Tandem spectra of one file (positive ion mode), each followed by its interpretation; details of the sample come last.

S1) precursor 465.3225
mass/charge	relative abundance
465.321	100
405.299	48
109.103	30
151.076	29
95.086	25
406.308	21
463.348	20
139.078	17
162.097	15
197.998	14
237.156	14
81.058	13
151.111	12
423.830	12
Neutral losses: C2H4O2 to 405.299. Small ions: 95.086 C7H11+. No confident formula. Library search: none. Retention time: 13.6 min.

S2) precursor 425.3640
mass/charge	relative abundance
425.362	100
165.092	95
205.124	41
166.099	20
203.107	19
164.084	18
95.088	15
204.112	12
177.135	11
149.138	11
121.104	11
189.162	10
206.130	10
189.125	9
Tentative formulas, best first: C26H49O4+ 0.50. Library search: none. Retention time: 13.8 min.

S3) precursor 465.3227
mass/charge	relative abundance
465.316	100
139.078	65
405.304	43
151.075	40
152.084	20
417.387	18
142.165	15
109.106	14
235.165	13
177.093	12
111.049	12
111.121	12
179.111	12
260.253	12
Neutral losses: C2H4O2 to 405.304. No confident formula. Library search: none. Retention time: 13.6 min.

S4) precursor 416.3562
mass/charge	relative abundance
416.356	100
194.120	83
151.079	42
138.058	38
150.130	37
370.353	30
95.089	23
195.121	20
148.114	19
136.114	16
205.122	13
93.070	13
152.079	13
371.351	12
Neutral losses: CH2O2 to 370.353. Small ions: 150.130 C10H16N+. Tentative formulas, best first: C24H50NO2S+ 0.17. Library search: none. Retention time: 13.6 min.

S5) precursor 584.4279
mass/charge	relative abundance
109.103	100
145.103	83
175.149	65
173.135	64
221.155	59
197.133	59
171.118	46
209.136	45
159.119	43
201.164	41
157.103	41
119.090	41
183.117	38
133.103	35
Small ions: 109.103 C8H13+. No confident formula. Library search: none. Retention time: 12.8 min.

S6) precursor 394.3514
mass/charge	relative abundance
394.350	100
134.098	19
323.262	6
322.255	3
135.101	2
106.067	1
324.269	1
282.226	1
Likely DODPA, CC(C)(C)CC(C)(C)c1ccc(Nc2ccc(C(C)(C)CC(C)(C)C)cc2)cc1 (C28H43N, [M+H]+). Likely class: Benzene and substituted derivatives. Retention time: 14.1 min.
Fragment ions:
  106.067 C7H8N+
  134.098 C9H12N+
  322.255 C23H32N+ (*C(C)(C)c1ccc(Nc2ccc(C(C)(C)CC(C)(C)C)cc2)cc1)
  324.269 C23H34N+ (*C(C)(C)c1ccc(Nc2ccc(C(C)(C)CC(C)(C)C)cc2)cc1)
  394.350 C28H44N+ precursor
Chance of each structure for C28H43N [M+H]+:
  DODPA, CC(C)(C)CC(C)(C)c1ccc(Nc2ccc(C(C)(C)CC(C)(C)C)cc2)cc1 71%
  CCCCCC(C)(C)c1ccc(Nc2ccc(C(C)(C)CCCCC)cc2)cc1 12%
  CCC(C)(C)C(C)(C)c1ccc(Nc2ccc(C(C)(C)C(C)(C)CC)cc2)cc1 4%
  something else 13%

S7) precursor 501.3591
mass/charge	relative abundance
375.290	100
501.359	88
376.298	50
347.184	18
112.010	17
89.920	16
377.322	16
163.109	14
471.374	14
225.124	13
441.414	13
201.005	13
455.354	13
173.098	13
Neutral losses: CH2O2 to 455.354. No confident formula. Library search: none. Retention time: 13.7 min.

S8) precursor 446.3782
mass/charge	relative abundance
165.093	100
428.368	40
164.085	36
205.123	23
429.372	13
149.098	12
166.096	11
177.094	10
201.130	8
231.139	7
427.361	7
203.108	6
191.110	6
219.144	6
Neutral losses: H2O to 428.368. No confident formula. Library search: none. Retention time: 13.1 min.

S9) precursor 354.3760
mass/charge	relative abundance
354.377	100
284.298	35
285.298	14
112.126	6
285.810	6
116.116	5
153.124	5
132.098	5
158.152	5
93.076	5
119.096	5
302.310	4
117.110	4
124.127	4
Ion formula probably C23H48NO+. This scan alone may not settle the call. Retention time: 13.9 min.

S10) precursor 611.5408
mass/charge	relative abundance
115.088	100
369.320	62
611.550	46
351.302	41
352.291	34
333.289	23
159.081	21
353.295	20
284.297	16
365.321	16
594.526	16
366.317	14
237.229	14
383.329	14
C36H71N2O5+; most likely C36H70N2O5 as [M+H]+. No structure assigned. Likely class: Carboxylic acids and derivatives. This scan alone may not settle the call. Retention time: 12.9 min.
Fragment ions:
  115.088 C5H11N2O+
  159.081 C11H11O+
  284.297 C18H38NO+
  333.289 C21H37N2O+
  351.302 C21H39N2O2+
  383.329 C22H43N2O3+
Chance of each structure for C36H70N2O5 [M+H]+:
  CCCCCCCCCCCCCC(CC(=O)NC(CCCN)C(=O)O)OC(=O)CCCCCCCCCCCC(C)C (in silico) 6%
  NAOrn 15:0/16:0, CCCCCCCCCCCCCCC(=O)OC(CCCCCCCC)CCCCCCC(=O)NC(CCCN)C(=O)O 6%
  CCCCCCCCCCCCCCC(=O)OC(CCCCCCCCCCCCC)CC(=O)NC(CCCN)C(=O)O (in silico) 3%
  something else 85%

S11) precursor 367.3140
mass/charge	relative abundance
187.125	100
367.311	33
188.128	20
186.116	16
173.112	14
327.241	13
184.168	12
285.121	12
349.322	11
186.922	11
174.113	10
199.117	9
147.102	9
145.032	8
No confident formula. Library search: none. Retention time: 14.2 min.

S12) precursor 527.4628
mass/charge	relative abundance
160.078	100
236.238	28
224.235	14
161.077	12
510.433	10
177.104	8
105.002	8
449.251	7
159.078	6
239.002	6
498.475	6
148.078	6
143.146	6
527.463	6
Ion formula probably C34H59N2O2+. Some main peaks are unassigned, so the spectrum may be mixed. Retention time: 14.3 min.

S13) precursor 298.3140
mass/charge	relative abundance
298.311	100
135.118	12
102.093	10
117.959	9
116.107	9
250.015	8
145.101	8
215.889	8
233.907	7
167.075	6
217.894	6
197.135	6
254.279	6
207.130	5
Ion formula probably C19H40NO+. This scan alone may not settle the call. Retention time: 12.9 min.

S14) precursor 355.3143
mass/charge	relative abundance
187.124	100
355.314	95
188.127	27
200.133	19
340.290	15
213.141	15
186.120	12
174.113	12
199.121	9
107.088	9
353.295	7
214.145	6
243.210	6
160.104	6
Ion formula probably C24H39N2+. This scan alone may not settle the call. Retention time: 14.3 min.
Fragment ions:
  187.124 C12H15N2+ (C12H24 lost)
  199.121 C13H15N2+ (C11H24 lost)
  213.141 C14H17N2+ (C10H22 lost)
  243.210 C18H27+ (C6H12N2 lost)
  355.314 C24H39N2+ precursor

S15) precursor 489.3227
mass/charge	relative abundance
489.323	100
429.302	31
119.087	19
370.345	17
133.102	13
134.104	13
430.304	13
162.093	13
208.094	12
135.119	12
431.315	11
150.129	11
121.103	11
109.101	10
Neutral losses: C2H4O2 to 429.302. Small ions: 150.129 C10H16N+, 121.103 C9H13+. No confident formula. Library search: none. Retention time: 13.2 min.

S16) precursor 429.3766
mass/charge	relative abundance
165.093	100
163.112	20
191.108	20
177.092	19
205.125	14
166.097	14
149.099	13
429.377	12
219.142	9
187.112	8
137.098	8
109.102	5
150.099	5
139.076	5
Composition C29H49O2+; not identified further. Likely class: Prenol lipids. This scan alone may not settle the call. Retention time: 14.3 min.
Fragment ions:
  109.102 C8H13+
  139.076 C8H11O2+
  163.112 C11H15O+
  165.093 C10H13O2+
  177.092 C11H13O2+
  187.112 C13H15O+
  191.108 C12H15O2+
  205.125 C13H17O2+
  429.377 C29H49O2+ precursor
Chance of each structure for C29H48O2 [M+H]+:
  C=C(C)CCCC(C)CCCC(C)CCCC1(C)CCc2c(C)c(O)c(C)c(C)c2O1 30%
  C=C(C)C(CCC(C)CCCC(C)C)CCC1(C)CCc2c(C)c(O)c(C)c(C)c2O1 3%
  something else 67%

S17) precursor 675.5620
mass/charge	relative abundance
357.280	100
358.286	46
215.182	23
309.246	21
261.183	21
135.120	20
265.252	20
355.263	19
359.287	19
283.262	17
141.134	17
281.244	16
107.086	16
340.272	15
Ion formula probably C42H75O6+. This scan alone may not settle the call. Retention time: 14.1 min.
Fragment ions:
  107.086 C8H11+
  261.183 C17H25O2+
  265.252 C18H33O+
  281.244 C18H33O2+
  283.262 C18H35O2+
  309.246 C19H33O3+
  355.263 C24H35O2+
  357.280 C24H37O2+

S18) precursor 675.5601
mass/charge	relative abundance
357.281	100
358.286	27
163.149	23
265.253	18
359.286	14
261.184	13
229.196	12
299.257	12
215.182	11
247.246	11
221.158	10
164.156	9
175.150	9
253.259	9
C42H75O6+; most likely C42H74O6 as [M+H]+. No structure assigned. Likely class: Steroids and steroid derivatives. This scan alone may not settle the call. Retention time: 14.2 min.
Fragment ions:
  163.149 C12H19+
  175.150 C13H19+
  229.196 C17H25+
  261.184 C17H25O2+
  265.253 C18H33O+
  299.257 C18H35O3+
  357.281 C24H37O2+
Chance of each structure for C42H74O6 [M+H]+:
  CCCCCCC(O)CCCCCCCCCCC(=O)OC1CCC2(C)C(CCC3C2CC(O)C2(C)C(C(C)CCC(=O)O)CCC32)C1 (in silico) 7%
  CCCCCCC(O)CCCCCCCCCCC(=O)OC1CCC2(C)C(C1)CC(O)C1C2CCC2(C)C(C(C)CCC(=O)O)CCC12 (in silico) 5%
  something else 88%

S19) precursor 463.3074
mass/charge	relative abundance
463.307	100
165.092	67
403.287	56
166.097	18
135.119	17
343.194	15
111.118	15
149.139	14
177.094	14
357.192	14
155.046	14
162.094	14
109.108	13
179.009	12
Neutral losses: C2H4O2 to 403.287. Small ions: 149.139 C5H17N4O+, 135.119 C10H15+, 111.118 C8H15+. No confident formula. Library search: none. Retention time: 13.2 min.

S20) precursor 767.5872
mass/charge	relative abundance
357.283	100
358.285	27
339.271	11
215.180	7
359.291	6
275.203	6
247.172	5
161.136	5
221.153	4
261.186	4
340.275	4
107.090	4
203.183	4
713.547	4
[M+H]+ of C48H78O7; a weak lead is CC(CCC(=O)OC1CCC2(C)C(CCC3C2CC(O)C2(C)C(C(C)CCC(=O)O)CCC32)C1)C1CCC2C3CCC4CC(O)CCC4(C)C3CC(O)C12C or something close to it. Likely class: Steroids and steroid derivatives. Retention time: 13.3 min.
Fragment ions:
  215.180 C16H23+
  221.153 C14H21O2+
  247.172 C16H23O2+
  261.186 C17H25O2+
  275.203 C18H27O2+
  339.271 C24H35O+
  357.283 C24H37O2+
Chance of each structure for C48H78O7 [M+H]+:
  CC(CCC(=O)OC1CCC2(C)C(C1)CC(O)C1C2CCC2(C)C(C(C)CCC(=O)O)CCC12)C1CCC2C3C(O)CC4CC(O)CCC4(C)C3CCC12C 12%
  CC(CCC(=O)OC1CCC2(C)C(CCC3C2CC(O)C2(C)C(C(C)CCC(=O)O)CCC32)C1)C1CCC2C3CCC4CC(O)CCC4(C)C3CC(O)C12C 8%
  CC(CCC(=O)O)C1CCC2C3C(O)CC4CC(OC(=O)CCC(C)C5CCC6C7CCC8CC(O)CCC8(C)C7CC(O)C56C)CCC4(C)C3CCC12C 3%
  CC(CCC(=O)OC1CCC2(C)C(C1)CC(O)C1C2CCC2(C)C(C(C)CCC(=O)O)CCC12)C1CCC2C3CC(O)C4CC(O)CCC4(C)C3CCC12C 3%
  CC(CCC(=O)OC1CC2CC(O)CCC2(C)C2CCC3(C)C(C(C)CCC(=O)O)CCC3C12)C1CCC2C3C(O)CC4CC(O)CCC4(C)C3CCC12C 3%
  something else 71%

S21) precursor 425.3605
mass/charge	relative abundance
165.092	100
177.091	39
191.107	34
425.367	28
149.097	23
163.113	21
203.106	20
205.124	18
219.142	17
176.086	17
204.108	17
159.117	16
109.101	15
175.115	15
Tentative formulas, best first: C24H50NaO4+ 0.09. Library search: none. Retention time: 14.3 min.

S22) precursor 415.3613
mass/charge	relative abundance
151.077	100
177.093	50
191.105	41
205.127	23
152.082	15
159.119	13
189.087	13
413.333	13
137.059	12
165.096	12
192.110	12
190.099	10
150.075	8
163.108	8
Ion formula probably C28H47O2+. This scan alone may not settle the call. Retention time: 14.0 min.
Fragment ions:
  137.059 C8H9O2+
  151.077 C9H11O2+
  177.093 C11H13O2+
  191.105 C12H15O2+

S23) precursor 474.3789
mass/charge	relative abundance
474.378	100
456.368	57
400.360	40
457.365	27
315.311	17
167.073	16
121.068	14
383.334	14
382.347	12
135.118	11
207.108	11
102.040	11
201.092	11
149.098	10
Neutral losses: H2O to 456.368. Small ions: 135.118 C10H15+. No confident formula. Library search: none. Retention time: 14.2 min.

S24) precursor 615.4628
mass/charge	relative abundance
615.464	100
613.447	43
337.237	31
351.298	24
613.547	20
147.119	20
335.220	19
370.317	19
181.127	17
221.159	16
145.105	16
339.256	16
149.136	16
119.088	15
No confident formula. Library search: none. Retention time: 12.9 min.

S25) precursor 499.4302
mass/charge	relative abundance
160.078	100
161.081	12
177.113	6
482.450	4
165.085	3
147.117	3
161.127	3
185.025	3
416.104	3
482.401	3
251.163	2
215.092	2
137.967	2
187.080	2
[M+H]+ of C32H54N2O2; a weak lead is N-behenoyl-5-hydroxytryptamide, CCCCCCCCCCCCCCCCCCCCCC(=O)NCCc1c[nH]c2ccc(O)cc12 or something close to it. Likely class: Indoles and derivatives. Retention time: 13.8 min.
Fragment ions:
  160.078 C10H10NO+
Chance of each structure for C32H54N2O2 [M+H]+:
  N-behenoyl-5-hydroxytryptamide, CCCCCCCCCCCCCCCCCCCCCC(=O)NCCc1c[nH]c2ccc(O)cc12 34%
  something else 66%

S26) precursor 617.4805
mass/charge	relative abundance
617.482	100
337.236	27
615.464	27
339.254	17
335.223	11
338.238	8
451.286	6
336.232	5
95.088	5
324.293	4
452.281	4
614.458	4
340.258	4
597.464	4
Ion formula probably C36H66NaO6+. This scan alone may not settle the call. Retention time: 13.3 min.

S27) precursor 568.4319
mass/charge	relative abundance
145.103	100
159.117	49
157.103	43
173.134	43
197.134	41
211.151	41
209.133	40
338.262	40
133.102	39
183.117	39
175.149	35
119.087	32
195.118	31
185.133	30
No confident formula. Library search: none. Retention time: 13.4 min.

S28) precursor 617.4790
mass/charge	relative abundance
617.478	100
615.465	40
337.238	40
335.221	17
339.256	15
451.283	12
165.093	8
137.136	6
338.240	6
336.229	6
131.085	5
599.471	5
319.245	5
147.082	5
Ion formula probably C36H66NaO6+. This scan alone may not settle the call. Retention time: 13.3 min.
Fragment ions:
  147.082 C10H11O+
  339.256 C20H35O4+
  599.471 C36H64NaO5+ (H2O lost)
  617.478 C36H66NaO6+ precursor

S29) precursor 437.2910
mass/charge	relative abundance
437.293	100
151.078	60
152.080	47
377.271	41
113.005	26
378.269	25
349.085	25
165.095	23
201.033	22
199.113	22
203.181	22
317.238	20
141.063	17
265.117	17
Neutral losses: C2H4O2 to 377.271. No confident formula. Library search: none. Retention time: 13.0 min.

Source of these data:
Source: Homo sapiens
Instrument: maXis
Study design: MS/MS data were collected from human stool samples in a time course study.
This injection: material: stool; method: maXis instrument, MS/MS
Data set: Human Stool Study from Human Stool
